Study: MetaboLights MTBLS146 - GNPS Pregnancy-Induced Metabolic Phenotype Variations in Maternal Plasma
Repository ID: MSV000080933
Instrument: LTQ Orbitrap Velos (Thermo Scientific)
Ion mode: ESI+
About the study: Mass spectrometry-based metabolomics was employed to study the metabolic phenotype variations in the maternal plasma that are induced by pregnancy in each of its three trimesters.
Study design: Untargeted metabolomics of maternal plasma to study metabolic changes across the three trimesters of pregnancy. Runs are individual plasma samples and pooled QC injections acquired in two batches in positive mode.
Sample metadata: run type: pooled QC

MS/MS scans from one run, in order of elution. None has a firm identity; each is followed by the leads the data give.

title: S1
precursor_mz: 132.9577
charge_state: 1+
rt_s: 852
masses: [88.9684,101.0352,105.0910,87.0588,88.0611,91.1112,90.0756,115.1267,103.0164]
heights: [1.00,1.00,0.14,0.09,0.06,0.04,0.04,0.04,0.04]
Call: Reads as inorganic or metal-containing ion. A better scan would help confirm this. (p = 0.67)

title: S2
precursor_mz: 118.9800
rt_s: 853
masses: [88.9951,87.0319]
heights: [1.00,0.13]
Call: Reads as inorganic or metal-containing ion. A better scan would help confirm this. (p = 0.78)

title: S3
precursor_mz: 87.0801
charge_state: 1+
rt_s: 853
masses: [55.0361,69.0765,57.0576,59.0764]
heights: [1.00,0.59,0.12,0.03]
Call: Tentative composition C5H11O+. A better scan would help confirm this. Much of the strong signal is not assigned to this ion.

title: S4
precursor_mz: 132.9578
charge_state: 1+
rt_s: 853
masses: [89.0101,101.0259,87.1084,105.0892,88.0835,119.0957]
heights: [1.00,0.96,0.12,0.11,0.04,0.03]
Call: Reads as inorganic or metal-containing ion. A better scan would help confirm this. (p = 0.67)

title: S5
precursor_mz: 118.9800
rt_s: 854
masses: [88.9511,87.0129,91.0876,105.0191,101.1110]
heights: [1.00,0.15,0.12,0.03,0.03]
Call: Reads as inorganic or metal-containing ion. A better scan would help confirm this. (p = 0.78)

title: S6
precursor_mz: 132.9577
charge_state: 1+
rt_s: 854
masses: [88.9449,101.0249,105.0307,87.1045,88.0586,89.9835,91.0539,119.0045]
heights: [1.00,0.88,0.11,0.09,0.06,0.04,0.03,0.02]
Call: Reads as inorganic or metal-containing ion. A better scan would help confirm this. (p = 0.74)

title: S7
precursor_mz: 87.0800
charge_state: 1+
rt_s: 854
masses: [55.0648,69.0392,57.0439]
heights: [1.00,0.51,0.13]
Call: Tentative composition C5H11O+. Much of the strong signal is not assigned to this ion.

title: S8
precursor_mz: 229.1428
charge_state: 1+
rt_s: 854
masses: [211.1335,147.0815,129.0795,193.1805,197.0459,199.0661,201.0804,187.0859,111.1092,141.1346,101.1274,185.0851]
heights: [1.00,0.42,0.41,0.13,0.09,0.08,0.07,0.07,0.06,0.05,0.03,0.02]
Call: Tentative composition C12H21O4+. A better scan would help confirm this. (p = 0.83).
Fragment ions: 147.0815 = C10H11O+; 211.1335 = C12H19O3+

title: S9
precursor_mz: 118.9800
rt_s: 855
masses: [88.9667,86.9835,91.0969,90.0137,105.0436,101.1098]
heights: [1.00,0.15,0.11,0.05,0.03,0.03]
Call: Reads as inorganic or metal-containing ion. A better scan would help confirm this. (p = 0.78)

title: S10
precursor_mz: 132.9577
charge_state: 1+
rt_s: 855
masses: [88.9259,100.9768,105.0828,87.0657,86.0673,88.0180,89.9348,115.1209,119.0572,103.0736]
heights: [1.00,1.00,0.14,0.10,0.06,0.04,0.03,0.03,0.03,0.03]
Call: Reads as inorganic or metal-containing ion. A better scan would help confirm this. (p = 0.72)

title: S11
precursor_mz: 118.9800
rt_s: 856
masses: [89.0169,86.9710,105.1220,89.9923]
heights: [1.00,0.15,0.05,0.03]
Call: Reads as inorganic or metal-containing ion. A better scan would help confirm this. (p = 0.78)

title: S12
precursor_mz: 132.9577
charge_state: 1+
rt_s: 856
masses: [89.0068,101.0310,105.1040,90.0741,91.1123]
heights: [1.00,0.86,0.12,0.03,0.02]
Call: Reads as inorganic or metal-containing ion. A better scan would help confirm this. (p = 0.72)

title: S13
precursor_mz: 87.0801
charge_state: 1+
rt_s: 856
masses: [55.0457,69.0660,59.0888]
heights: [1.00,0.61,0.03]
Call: Tentative composition C5H11O+. A better scan would help confirm this. Much of the strong signal is not assigned to this ion.

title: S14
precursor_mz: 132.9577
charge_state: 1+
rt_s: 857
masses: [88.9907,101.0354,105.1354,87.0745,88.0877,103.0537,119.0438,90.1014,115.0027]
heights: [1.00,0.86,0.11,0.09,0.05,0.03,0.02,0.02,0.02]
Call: Reads as inorganic or metal-containing ion. A better scan would help confirm this. (p = 0.72)

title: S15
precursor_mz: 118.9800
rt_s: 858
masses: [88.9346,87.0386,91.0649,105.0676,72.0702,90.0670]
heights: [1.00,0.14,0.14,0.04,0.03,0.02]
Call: Reads as inorganic or metal-containing ion. A better scan would help confirm this. (p = 0.78)
